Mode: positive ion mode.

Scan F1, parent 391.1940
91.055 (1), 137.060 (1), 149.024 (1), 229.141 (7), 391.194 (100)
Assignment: Mass differences fit C6H10O5 to 229.141. Peaks explained: 229.141 C10H22NaO4+, 149.024 C8H5O3+, 137.060 C8H9O2+, 91.055 C7H7+. C16H32NaO9+; most likely C16H32O9 as [M+Na]+. No structure assigned. (p = 0.73). CE 27.5.

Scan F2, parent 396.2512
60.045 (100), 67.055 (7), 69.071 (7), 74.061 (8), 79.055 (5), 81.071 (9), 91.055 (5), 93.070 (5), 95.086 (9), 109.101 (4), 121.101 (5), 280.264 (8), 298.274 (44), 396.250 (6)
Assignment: Mass differences fit H3PO4 to 298.274. Assigned ions: 298.274 C18H36NO2+, 95.086 C7H11+, 81.071 C6H9+, 60.045 C2H6NO+. Tentatively the lipid SPBP 18:1;O3 (C18H38NO6P, [M+H]+). (p = 0.52). CE 27.5.

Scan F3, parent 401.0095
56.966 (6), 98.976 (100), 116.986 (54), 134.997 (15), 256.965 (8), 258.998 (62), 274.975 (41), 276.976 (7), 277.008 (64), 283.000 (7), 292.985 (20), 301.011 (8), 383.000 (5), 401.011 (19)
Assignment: Probably not a sample metabolite as such: calcium adduct ion, CaC13H15NO9S+. (p = 0.72). CE 27.5.

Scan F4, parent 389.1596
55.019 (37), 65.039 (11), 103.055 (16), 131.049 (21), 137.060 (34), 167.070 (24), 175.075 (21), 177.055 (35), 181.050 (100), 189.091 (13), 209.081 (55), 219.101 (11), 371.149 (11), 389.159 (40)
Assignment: Mass differences fit H2O to 371.149. Assigned ions: 209.081 C11H13O4+, 181.050 C9H9O4+, 55.019 C3H3O+. C21H25O7+; most likely C21H24O7 as [M+H]+. No structure assigned. Likely class: Furanoid lignans. (p = 0.75). CE 27.5.
Candidates for C21H24O7 [M+H]+, with the chance of each: Medioresil, COc1cc(C2OCC3C(c4cc(OC)c(O)c(OC)c4)OCC23)ccc1O (0.12); COc1cc(CC2COCC2C(=O)c2cc(OC)c(O)c(OC)c2)ccc1O (in silico) (0.11); not listed (0.77)

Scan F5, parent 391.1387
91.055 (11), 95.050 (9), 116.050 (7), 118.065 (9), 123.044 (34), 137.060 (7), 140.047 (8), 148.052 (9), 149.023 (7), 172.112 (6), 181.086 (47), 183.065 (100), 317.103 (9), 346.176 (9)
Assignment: Peaks explained: 317.103 C17H17O6+, 183.065 C9H11O4+, 181.086 C10H13O3+, 123.044 C7H7O2+, 95.050 C6H7O+, 91.055 C7H7+. C20H23O8+; most likely C20H22O8 as [M+H]+. No structure assigned. (p = 0.84). CE 27.5.
Candidates for C20H22O8 [M+H]+, with the chance of each: COC(=O)c1ccc(OC(=O)Cc2cc(OC)c(OC)c(OC)c2)c(OC)c1 (0.06); COc1cc(CC(=O)Oc2c(OC)cc(C=O)cc2OC)cc(OC)c1OC (in silico) (0.05); Abruquinone B, COC1=C(OC)C(=O)C(C2COc3c(cc(OC)c(OC)c3OC)C2)=CC1=O (0.04); not listed (0.85)

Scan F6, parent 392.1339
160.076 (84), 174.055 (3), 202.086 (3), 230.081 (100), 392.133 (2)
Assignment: Mass differences fit C6H10O5 to 230.081. Peaks explained: 230.081 C13H12NO3+, 160.076 C10H10NO+. C19H22NO8+; most likely C19H21NO8 as [M+H]+. No structure assigned. (p = 0.77). CE 27.5.
Candidates for C19H21NO8 [M+H]+, with the chance of each: COC(=O)c1cncc(-c2ccc(OC3OC(CO)C(O)C(O)C3O)cc2)c1 (0.12); not listed (0.88)

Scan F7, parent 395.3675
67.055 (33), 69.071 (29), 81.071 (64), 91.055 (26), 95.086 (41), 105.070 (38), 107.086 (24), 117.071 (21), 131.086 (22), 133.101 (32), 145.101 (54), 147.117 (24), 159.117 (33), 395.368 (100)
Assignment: Assigned ions: 145.101 C11H13+, 81.071 C6H9+. C29H47+; most likely C29H50O2 as [M+H-2H2O]+. No structure assigned. Likely class: Steroids and steroid derivatives. (p = 0.86). CE 27.5.

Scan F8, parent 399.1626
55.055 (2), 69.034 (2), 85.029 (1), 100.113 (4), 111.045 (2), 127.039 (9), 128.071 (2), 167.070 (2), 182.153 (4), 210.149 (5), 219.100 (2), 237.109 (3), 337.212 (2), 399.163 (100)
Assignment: Mass differences fit C6H10O5 to 237.109, C6H12O6 to 219.100. Low-mass fragments fit 128.071 C6H10NO2+, 127.039 C6H7O3+, 111.045 C6H7O2+, 100.113 C6H14N+, 85.029 C4H5O2+. Formula: undetermined. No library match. CE 27.5.

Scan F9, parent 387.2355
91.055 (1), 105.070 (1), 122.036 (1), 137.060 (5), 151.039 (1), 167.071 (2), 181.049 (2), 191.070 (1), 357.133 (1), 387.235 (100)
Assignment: Low-mass fragments fit 167.071 C9H11O3+, 151.039 C8H7O3+, 105.070 C8H9+, 91.055 C7H7+. Tentative formulas, best first: C18H36NaO7+ (score 0.48, explains 90%). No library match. CE 27.5.

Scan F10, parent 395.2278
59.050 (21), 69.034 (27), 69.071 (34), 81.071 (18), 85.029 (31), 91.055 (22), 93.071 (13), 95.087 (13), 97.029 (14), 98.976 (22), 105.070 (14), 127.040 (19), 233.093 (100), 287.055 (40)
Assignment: Low-mass fragments fit 105.070 C8H9+, 97.029 C5H5O2+, 93.071 C7H9+, 85.029 C4H5O2+. Formula: undetermined. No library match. CE 27.5.

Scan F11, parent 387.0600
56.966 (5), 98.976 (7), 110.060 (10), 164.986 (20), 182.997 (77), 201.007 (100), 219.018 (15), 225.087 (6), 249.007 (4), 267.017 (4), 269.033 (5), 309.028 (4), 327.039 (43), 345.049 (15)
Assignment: Mass differences fit C2H2O to 345.049, C2H4O2 to 327.039. Low-mass fragments fit 110.060 C6H8NO+. Formula: undetermined. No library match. CE 27.5.

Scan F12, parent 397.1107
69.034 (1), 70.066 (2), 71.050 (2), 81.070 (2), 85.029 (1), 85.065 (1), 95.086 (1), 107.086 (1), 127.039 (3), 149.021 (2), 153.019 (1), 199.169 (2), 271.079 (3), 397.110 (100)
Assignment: Low-mass fragments fit 127.039 C6H7O3+, 107.086 C8H11+, 95.086 C7H11+, 85.065 C5H9O+, 81.070 C6H9+. Formula: undetermined. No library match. CE 27.5.

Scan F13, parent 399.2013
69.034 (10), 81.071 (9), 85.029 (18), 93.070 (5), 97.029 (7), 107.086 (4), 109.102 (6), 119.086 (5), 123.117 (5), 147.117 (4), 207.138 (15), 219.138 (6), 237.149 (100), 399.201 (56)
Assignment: Mass differences fit C6H10O5 to 237.149. Fragments: 237.149 C14H21O3+, 85.029 C4H5O2+. C20H31O8+; most likely C20H30O8 as [M+H]+. No structure assigned. (p = 0.82). CE 27.5.

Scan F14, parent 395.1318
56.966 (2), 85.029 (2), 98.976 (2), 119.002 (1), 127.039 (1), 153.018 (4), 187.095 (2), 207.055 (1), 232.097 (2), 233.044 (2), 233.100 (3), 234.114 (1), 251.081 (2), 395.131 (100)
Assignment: Low-mass fragments fit 127.039 C6H7O3+, 85.029 C4H5O2+. Formula: undetermined. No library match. CE 27.5.

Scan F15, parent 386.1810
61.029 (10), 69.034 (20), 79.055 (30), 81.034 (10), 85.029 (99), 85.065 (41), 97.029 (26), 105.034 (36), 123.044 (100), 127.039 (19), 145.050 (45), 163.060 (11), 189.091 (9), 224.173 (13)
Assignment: Assigned ions: 145.050 C6H9O4+, 123.044 C7H7O2+, 105.034 C7H5O+, 85.065 C5H9O+, 85.029 C4H5O2+, 79.055 C6H7+. Tentatively CC(=CCOC(=O)c1ccccc1)COC1OC(CO)C(O)C(O)C1O or a related isomer (C18H24O8, [M+NH4]+). Likely class: Fatty Acyls. (p = 0.51). CE 27.5.

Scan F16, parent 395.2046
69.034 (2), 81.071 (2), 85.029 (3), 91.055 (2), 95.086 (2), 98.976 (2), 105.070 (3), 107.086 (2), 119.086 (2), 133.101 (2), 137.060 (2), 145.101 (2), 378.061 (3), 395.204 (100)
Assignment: Low-mass fragments fit 119.086 C9H11+, 105.070 C8H9+, 95.086 C7H11+, 91.055 C7H7+, 85.029 C4H5O2+. Formula: undetermined. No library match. CE 27.5.

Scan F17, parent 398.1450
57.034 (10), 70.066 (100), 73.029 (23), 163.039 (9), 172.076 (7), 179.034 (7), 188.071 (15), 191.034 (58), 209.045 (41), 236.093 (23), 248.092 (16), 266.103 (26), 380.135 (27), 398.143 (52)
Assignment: Mass differences fit H2O to 380.135, C5H8O4 to 266.103, C6H10O5 to 236.093. Main product ions: 209.045 C10H9O5+, 191.034 C10H7O4+, 70.066 C4H8N+. Tentative composition C18H24NO9+. (p = 0.63). CE 27.5.

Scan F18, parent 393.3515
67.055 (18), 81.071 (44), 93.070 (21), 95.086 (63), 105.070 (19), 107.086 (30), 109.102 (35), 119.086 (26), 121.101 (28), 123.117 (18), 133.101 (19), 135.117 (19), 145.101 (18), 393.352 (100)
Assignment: Fragment formulas: 95.086 C7H11+, 81.071 C6H9+. Tentative composition C29H45+. (p = 0.87). CE 27.5.

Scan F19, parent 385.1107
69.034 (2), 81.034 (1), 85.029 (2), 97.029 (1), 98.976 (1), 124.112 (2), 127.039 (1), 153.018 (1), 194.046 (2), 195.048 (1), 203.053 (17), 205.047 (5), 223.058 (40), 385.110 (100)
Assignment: Mass differences fit C6H10O5 to 223.058, C6H12O6 to 205.047. Assigned ions: 223.058 C9H12NaO5+, 205.047 C9H10NaO4+, 203.053 C6H12NaO6+, 85.029 C4H5O2+. Likely catalpol, OCC1OC(OC2OC=CC3C(O)C4OC4(CO)C23)C(O)C(O)C1O or a close isomer (C15H22O10, [M+Na]+). Likely class: Organooxygen compounds. (p = 0.81). CE 27.5.
Candidates for C15H22O10 [M+Na]+, with the chance of each: catalpol, OCC1OC(OC2OC=CC3C(O)C4OC4(CO)C23)C(O)C(O)C1O (0.81); Antirrhinoside, CC12OC1C(O)C1(O)C=COC(OC3OC(CO)C(O)C(O)C3O)C12 (0.05); not listed (0.14)

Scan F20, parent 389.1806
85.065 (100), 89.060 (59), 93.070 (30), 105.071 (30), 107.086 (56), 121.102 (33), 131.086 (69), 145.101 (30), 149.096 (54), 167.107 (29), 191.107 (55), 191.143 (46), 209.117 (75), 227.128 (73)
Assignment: Mass differences fit C6H10O5 to 227.128, C6H12O6 to 209.117. Low-mass fragments fit 149.096 C10H13O+, 145.101 C11H13+, 131.086 C10H11+, 107.086 C8H11+, 93.070 C7H9+. Formula: undetermined. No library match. CE 27.5.

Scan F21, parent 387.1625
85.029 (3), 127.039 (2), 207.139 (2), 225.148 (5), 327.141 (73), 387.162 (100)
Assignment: Mass differences fit C2H4O2 to 327.141. Tentative composition C16H28NaO9+. (p = 0.60). CE 27.5.

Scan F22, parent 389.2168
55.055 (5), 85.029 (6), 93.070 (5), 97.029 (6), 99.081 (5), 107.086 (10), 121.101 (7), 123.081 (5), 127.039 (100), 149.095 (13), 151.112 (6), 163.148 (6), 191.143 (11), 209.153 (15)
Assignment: Mass differences fit C6H12O6 to 209.153. C19H33O8+; most likely C19H32O8 as [M+H]+. No structure assigned. (p = 0.75). CE 27.5.

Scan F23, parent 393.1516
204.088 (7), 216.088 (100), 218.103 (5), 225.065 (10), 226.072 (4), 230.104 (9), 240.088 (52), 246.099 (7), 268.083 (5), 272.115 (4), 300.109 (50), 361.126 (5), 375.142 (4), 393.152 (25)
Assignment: [M+H]+ of C16H20N6O6; best candidate, uncertain: COC(=O)NC(C(=O)OC)C(O)Cc1c(C)nc2n(C)c3nc[nH]c3c(=O)n12. Likely class: Carboxylic acids and derivatives. (p = 0.66). CE 27.5.
Candidates for C16H20N6O6 [M+H]+, with the chance of each: COC(=O)NC(C(=O)OC)C(O)Cc1c(C)nc2n(C)c3nc[nH]c3c(=O)n12 (0.66); COC(=O)NC(CC(O)c1c(C)nc2n(C)c3nc[nH]c3c(=O)n12)C(=O)OC (in silico) (0.03); not listed (0.31)

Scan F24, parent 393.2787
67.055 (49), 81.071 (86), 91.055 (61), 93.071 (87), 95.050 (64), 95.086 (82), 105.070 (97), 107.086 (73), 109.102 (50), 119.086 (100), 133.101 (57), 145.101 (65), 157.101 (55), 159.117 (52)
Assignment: Peaks explained: 119.086 C9H11+, 105.070 C8H9+, 93.071 C7H9+, 81.071 C6H9+. C27H37O2+; most likely C27H36O2 as [M+H]+. No structure assigned. Likely class: Prenol lipids. (p = 0.74). CE 27.5.
Candidates for C27H36O2 [M+H]+, with the chance of each: 3-hydroxy-10'-apo-alpha-carotenal, CC(C=CC=O)=CC=CC=C(C)C=CC=C(C)C=CC1C(C)=CC(O)CC1(C)C (0.37); not listed (0.63)

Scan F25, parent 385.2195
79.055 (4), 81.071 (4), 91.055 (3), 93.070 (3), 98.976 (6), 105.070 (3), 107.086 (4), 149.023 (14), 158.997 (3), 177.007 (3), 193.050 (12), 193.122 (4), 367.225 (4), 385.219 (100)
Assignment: Low-mass fragments fit 107.086 C8H11+, 105.070 C8H9+, 93.070 C7H9+, 91.055 C7H7+. Formula: undetermined. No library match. CE 27.5.

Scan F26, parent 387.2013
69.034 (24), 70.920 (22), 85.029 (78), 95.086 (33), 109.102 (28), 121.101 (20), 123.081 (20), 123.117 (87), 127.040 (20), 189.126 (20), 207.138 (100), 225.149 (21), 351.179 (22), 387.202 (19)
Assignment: Mass differences fit C6H10O5 to 225.149, C6H12O6 to 207.138. Fragments: 207.138 C13H19O2+, 123.117 C9H15+. C19H31O8+; most likely C19H30O8 as [M+H]+. No structure assigned. (p = 0.84). CE 27.5.
Candidates for C19H30O8 [M+H]+, with the chance of each: CC(=O)C=C(O)C1=C(C)CC(OC2OC(CO)C(O)C(O)C2O)CC1(C)C (0.32); CC(=O)C=CC12OC1(C)CC(OC1OC(CO)C(O)C(O)C1O)CC2(C)C (0.11); Citroside A, CC(=O)C=C=C1C(C)(C)CC(O)CC1(C)OC1OC(CO)C(O)C(O)C1O (0.04); not listed (0.53)

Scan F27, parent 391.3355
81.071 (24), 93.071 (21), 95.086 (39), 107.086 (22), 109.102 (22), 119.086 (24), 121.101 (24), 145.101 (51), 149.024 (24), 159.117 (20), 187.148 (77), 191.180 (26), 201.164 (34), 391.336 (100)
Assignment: Assigned ions: 201.164 C15H21+, 191.180 C14H23+, 187.148 C14H19+, 145.101 C11H13+, 119.086 C9H11+, 95.086 C7H11+. Tentative composition C29H43+. (p = 0.74). CE 27.5.

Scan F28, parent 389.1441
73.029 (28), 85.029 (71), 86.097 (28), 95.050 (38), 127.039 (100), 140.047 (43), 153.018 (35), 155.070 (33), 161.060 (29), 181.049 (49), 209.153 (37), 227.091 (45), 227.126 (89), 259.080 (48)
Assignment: Mass differences fit C6H10O5 to 227.091. Low-mass fragments fit 127.039 C6H7O3+, 86.097 C5H12N+. Formula: undetermined. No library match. CE 27.5.

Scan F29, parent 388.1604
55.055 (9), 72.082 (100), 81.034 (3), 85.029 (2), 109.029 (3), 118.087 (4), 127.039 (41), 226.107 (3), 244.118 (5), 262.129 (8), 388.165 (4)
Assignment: Main product ions: 127.039 C6H7O3+, 72.082 C4H10N+. Tentative composition C17H26NO9+. (p = 0.70). CE 27.5.

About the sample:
Species named by the depositors: Punica granatum
MS platform: Q Exactive
Data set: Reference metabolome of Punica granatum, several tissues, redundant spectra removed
